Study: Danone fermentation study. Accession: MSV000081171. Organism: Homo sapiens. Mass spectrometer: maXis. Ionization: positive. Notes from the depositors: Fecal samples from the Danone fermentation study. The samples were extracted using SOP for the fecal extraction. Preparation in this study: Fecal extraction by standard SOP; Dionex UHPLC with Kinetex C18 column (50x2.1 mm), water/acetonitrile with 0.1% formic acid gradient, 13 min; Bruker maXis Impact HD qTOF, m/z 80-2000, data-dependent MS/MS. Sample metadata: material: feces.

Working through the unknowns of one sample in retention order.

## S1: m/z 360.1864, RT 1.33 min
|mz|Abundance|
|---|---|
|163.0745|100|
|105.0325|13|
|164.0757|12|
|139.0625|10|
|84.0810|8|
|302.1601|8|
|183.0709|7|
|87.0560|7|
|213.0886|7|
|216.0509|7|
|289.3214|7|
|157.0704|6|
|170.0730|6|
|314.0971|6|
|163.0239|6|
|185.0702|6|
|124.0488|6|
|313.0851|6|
Best ion formula, uncertain: C13H30NO10+. The call may need more than this one scan.
Peak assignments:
- 105.0325 = C7H5O+
- 163.0745 = C10H11O2+

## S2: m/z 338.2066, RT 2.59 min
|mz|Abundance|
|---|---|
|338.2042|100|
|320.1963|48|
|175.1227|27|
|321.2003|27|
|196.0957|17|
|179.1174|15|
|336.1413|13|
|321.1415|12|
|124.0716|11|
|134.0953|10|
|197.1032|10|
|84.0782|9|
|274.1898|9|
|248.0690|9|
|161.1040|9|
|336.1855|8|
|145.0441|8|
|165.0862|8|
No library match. No formula scored well. Losses from the precursor: CH2O2 + H2O to 274.1898. By mass alone: 134.0953 C9H12N+.

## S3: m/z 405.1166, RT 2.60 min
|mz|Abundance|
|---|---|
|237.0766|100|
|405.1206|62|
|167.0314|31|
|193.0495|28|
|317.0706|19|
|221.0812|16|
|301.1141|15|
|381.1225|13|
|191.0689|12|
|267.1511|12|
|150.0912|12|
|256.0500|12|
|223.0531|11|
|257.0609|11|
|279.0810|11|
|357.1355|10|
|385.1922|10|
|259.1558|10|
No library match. Formula candidates: C19H16F3N4O3+, score 0.20.

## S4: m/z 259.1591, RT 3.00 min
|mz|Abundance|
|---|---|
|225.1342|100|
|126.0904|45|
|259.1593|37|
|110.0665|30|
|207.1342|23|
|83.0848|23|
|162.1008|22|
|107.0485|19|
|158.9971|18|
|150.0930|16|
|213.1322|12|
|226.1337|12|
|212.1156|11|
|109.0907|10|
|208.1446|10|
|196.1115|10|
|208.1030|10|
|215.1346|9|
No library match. No formula scored well. By mass alone: 126.0904 C7H12NO+.

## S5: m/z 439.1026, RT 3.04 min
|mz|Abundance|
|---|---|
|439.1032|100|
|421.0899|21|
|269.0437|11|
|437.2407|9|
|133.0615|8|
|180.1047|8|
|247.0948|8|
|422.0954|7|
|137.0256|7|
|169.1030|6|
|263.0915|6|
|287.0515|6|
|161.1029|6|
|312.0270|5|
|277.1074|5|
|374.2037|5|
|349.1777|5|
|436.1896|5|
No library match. No formula scored well. Losses from the precursor: H2O to 421.0899.

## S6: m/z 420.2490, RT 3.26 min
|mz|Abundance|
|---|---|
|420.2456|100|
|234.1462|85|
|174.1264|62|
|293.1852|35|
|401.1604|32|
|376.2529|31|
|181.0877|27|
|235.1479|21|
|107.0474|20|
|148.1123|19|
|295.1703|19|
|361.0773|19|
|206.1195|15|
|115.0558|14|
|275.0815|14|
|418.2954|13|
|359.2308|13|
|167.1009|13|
Best ion formula, uncertain: C22H34N3O5+.

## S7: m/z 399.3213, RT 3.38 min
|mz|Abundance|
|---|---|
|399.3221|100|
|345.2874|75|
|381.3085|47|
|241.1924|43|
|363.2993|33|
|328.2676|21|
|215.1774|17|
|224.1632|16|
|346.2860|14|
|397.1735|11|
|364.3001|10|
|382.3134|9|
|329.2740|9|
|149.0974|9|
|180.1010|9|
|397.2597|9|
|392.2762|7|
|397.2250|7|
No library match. No formula scored well. Losses from the precursor: H2O to 381.3085, 2 H2O to 363.2993, 3 H2O to 345.2874.

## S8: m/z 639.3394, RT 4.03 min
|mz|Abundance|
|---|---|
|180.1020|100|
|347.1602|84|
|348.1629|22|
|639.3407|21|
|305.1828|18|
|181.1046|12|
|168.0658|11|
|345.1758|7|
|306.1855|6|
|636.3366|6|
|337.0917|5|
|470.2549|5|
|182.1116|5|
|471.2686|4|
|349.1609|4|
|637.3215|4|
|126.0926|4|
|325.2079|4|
C34H47N4O8+; most likely C34H46N4O8 as [M+H]+. No structure assigned.

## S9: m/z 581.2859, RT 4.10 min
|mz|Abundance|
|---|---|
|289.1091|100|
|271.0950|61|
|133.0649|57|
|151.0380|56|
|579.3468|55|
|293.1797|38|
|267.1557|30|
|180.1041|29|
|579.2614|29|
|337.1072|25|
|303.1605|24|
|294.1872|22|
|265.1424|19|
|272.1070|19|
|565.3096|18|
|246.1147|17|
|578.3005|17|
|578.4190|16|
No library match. No formula scored well.

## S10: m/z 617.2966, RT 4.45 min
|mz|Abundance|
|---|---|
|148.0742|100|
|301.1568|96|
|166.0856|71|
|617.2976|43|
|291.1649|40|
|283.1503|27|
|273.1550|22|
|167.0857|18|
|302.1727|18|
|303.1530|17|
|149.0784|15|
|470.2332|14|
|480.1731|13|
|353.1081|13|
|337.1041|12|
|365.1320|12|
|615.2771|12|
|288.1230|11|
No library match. No formula scored well. By mass alone: 166.0856 C9H12NO2+.

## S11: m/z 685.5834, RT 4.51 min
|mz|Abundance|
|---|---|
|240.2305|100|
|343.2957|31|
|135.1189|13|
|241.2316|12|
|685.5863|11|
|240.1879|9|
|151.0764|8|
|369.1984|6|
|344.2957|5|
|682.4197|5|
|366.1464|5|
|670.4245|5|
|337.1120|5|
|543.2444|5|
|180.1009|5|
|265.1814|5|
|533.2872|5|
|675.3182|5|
Likely Lauramidopropyl betaine, CCCCCCCCCCCC(=O)NCCC[N+](C)(C)CC(=O)[O-] or a close isomer (C19H38N2O3, [2M+H]+). Class: Carboxylic acids and derivatives. This ion alone may not settle the call.
Peak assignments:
- 180.1009 = C10H14NO2+
- 240.2305 = C15H30NO+
- 343.2957 = C22H37N3+•
- 685.5863 = precursor

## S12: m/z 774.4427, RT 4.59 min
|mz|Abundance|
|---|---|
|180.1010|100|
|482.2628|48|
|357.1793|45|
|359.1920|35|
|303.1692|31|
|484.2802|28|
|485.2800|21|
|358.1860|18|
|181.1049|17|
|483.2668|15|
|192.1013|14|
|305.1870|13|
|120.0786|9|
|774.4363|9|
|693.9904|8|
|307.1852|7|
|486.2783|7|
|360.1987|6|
Best ion formula, uncertain: C43H60N5O8+.
Peak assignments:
- 180.1010 = C10H14NO2+
- 192.1013 = C11H14NO2+
- 303.1692 = C17H23N2O3+
- 305.1870 = C20H23N3+•
- 307.1852 = C13H27N2O6+
- 357.1793 = C20H25N2O4+
- 358.1860 = C18H24N5O3+
- 482.2628 = C27H36N3O5+
- 485.2800 = C22H39N5O7+•
- 486.2783 = C23H40N3O8+
- 774.4363 = precursor

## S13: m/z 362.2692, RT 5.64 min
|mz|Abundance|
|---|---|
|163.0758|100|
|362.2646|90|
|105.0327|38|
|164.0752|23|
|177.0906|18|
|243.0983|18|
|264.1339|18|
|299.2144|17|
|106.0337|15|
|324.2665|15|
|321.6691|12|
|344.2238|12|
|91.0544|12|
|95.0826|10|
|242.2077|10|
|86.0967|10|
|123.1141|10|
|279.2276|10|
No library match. No formula scored well.

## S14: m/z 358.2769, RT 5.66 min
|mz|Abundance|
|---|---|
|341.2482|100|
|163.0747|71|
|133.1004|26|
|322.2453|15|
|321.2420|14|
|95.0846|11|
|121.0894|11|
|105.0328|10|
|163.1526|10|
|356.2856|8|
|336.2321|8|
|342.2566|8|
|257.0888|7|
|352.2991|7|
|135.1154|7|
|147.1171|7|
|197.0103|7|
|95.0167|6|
Best ion formula, uncertain: C20H40NO2S+.
Peak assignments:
- 95.0846 = C7H11+
- 105.0328 = C7H5O+
- 133.1004 = C10H13+
- 135.1154 = C10H15+
- 341.2482 = C20H37O2S+ (loss of NH3)

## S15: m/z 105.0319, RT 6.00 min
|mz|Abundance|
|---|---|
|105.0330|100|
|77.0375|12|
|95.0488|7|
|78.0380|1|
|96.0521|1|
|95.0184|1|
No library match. No formula scored well. Losses from the precursor: CO to 77.0375.
